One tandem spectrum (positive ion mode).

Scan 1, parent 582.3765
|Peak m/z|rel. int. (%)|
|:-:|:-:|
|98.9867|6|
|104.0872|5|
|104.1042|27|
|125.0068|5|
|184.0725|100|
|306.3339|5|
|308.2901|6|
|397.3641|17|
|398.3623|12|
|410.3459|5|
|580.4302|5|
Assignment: A weak lead: PS O-22:0, C28H56NO9P, [M+H]+. Estimated probability 0.63. Observed at 6.7 min.
Fragment ions: 125.0068 C2H5O6+; 397.3641 C25H49O3+; 398.3623 C24H48NO3+

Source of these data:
Instrument: maXis
Run type: blank
Method: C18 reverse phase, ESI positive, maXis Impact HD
Study: Antibiotic Mice All Tissue
Tags: Antibiotics, Bile Acids, Mice tissue
